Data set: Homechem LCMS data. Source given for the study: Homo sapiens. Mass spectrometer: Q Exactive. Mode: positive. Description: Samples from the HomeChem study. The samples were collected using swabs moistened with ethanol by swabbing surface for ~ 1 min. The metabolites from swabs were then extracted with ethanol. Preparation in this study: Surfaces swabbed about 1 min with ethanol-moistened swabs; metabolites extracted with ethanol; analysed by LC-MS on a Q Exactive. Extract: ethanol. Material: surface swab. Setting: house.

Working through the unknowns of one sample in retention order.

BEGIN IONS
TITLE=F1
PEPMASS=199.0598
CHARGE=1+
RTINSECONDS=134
93.0697 87 C7H9+ (loss of C2H2O5)
95.0491 324 C6H7O+ (loss of C3H4O4)
99.0440 104 C5H7O2+ (loss of C4H4O3)
111.0804 69 C7H11O+ (loss of C2O4)
123.0439 165 C7H7O2+ (loss of C2H4O3)
135.0804 83
139.0753 83
140.0467 999 C7H8O3+•
153.0910 83
155.0703 185 C8H11O3+ (loss of CO2)
156.0417 97
181.0856 104
181.1342 112
199.0598 98 C9H11O5+ (precursor)
END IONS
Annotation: Likely Syringic acid, COc1cc(C(=O)O)cc(OC)c1O or a close isomer (C9H10O5, [M+H]+). Class: Benzene and substituted derivatives. Estimated probability 0.73.
Ranked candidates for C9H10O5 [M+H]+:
  0.37 Syringic acid, COc1cc(C(=O)O)cc(OC)c1O
  0.63 something else

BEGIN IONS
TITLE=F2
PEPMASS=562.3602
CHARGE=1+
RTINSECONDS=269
79.0543 263 C6H7+
81.0700 390 C6H9+
83.0493 999 C5H7O+
93.0699 490 C7H9+
95.0491 598 C6H7O+
95.0854 415 C7H11+
99.0439 502 C5H7O2+
107.0854 674 C8H11+
109.0648 835 C7H9O+
109.1009 274 C8H13+
123.0803 449
125.0958 680
127.0753 391 C7H11O2+
227.1278 284 C12H19O4+
END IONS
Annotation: Tentative composition C28H52NO10+. A better scan would help confirm this. Estimated probability 0.73.

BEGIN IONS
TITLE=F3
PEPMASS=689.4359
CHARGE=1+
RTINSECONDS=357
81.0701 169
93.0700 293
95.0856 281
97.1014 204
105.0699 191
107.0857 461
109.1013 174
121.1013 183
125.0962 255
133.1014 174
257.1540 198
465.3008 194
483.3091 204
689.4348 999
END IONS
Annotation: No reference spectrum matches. Candidate ion formulas, none certain: C38H61N2O9+ (score 0.09, explains 100%). Low-mass fragments fit 109.1013 C8H13+, 107.0857 C8H11+, 105.0699 C8H9+, 97.1014 C7H13+, 95.0856 C7H11+, 93.0700 C7H9+, 81.0701 C6H9+.

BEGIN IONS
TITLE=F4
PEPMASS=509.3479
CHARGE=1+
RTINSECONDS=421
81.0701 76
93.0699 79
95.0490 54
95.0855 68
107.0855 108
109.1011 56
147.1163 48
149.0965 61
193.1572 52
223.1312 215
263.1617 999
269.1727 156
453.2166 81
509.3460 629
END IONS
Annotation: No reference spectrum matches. Candidate ion formulas, none certain: C30H45N4O3+ (score 0.09, explains 88%). Low-mass fragments fit 149.0965 C10H13O+, 109.1011 C8H13+, 107.0855 C8H11+, 95.0855 C7H11+, 95.0490 C6H7O+, 93.0699 C7H9+, 81.0701 C6H9+.
